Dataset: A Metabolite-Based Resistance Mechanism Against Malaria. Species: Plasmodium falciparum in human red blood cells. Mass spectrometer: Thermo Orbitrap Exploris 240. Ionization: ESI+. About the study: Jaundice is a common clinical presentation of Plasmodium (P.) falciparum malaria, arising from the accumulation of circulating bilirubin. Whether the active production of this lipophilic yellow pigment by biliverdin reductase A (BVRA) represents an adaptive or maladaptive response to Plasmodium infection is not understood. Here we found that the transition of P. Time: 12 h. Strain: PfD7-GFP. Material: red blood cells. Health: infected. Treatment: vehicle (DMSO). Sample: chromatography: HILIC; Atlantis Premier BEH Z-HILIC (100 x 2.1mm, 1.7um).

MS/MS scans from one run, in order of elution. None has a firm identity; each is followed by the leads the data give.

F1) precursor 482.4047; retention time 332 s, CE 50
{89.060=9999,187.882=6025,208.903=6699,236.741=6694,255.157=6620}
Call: Tentative composition C25H56NO7+. This scan alone may not settle the call. Much of the strong signal is not assigned to this ion.

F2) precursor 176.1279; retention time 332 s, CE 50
{60.081=6420 "C3H10N+ loss of C5H8O3",85.028=8373 "C4H5O2+ loss of C4H13NO",97.901=3940,131.069=5703,176.129=9999 "precursor"}
Call: Ion C8H18NO3+, likely [M+H]+ of C8H17NO3; structure open. (p = 0.75)

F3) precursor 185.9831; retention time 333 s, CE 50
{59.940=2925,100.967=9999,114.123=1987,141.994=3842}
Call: Likely inorganic or metal-containing ion. This scan alone may not settle the call. (p = 0.78)

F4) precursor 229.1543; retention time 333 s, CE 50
{70.065=5590 "C4H8N+ loss of C7H13NO3",104.087=3208,142.087=5239 "C7H12NO2+ loss of C4H9NO",229.155=9999 "precursor"}
Call: Tentative composition C11H21N2O3+. Likely class: Carboxylic acids and derivatives. (p = 0.83)

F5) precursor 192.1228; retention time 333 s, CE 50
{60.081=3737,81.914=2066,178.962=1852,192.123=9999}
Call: Tentative composition C8H18NO4+.

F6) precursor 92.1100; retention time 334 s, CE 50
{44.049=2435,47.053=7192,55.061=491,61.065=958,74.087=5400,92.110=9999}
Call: Mass differences fit C2H7N to 47.053.

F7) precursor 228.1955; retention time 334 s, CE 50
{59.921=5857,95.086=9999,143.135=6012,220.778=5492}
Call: Ion formula C13H26NO2+; adduct and structure open.

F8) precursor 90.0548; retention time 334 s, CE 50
{44.049=9999 "C2H6N+ loss of CH2O2",63.050=1102,72.081=2179}
Call: Ion C3H8NO2+, likely [M+H]+ of C3H7NO2; structure open. (p = 0.83).
Possible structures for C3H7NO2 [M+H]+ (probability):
Alanine, CC(N)C(=O)O, p=30%
Sarcosine, CNCC(=O)O, p=3%
not listed, p=67%

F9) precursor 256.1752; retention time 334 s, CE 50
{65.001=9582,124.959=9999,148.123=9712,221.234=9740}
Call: Tentative composition C10H26NO6+. This ion alone may not settle the call. Much of the strong signal is not assigned to this ion.

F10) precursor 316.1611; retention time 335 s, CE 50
{84.044=9999 "C4H6NO+",94.896=607,101.071=2527 "C4H9N2O+",128.081=1001 "C5H10N3O+ loss of C7H12N2O4",129.066=1467 "C5H9N2O2+ loss of C7H13N3O3",171.077=1286 "C7H11N2O3+ loss of C5H11N3O2"}
Call: Likely N2-Acetyl-glutaminyl-glutamamide, CC(=O)NC(CCC(N)=O)C(=O)NC(CCC(N)=O)C(N)=O or a close isomer (C12H21N5O5, [M+H]+). (p = 0.77).
Possible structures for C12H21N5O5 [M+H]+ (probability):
N2-Acetyl-glutaminyl-glutamamide, CC(=O)NC(CCC(N)=O)C(=O)NC(CCC(N)=O)C(N)=O, p=77%
not listed, p=23%

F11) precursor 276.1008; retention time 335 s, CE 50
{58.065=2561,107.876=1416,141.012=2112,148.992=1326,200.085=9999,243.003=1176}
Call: Formula candidates: C10H18N3O4S+ (score 0.65, explains 64%). The first would be C10H17N3O4S as [M+H]+. Under C10H18N3O4S+: assigned ions: 200.085 C8H14N3OS+, 141.012 C5H5N2OS+, 58.065 C3H8N+.

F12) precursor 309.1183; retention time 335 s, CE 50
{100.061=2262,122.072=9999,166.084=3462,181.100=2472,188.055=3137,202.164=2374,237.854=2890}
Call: Formula candidates: C13H17N4O5+ (score 0.10, explains 52%). Low-mass fragments fit 122.072 C6H8N3+.

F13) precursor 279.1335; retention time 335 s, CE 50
{146.061=6020,148.039=9999 "C8H6NO2+ loss of C6H13NO2",174.056=3498 "C10H8NO2+ loss of C4H11NO2",208.890=3647}
Call: Tentative composition C14H19N2O4+. (p = 0.57)

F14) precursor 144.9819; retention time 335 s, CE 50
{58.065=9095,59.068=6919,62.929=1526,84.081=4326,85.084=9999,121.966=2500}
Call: Likely inorganic or metal-containing ion. This scan alone may not settle the call. (p = 0.78) The spectrum may be mixed.

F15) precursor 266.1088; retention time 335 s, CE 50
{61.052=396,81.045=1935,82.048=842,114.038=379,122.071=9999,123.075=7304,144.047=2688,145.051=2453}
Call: Low-mass fragments fit 145.051 C7H5N4+, 122.071 C6H8N3+, 81.045 C4H5N2+. The spectrum may be mixed.
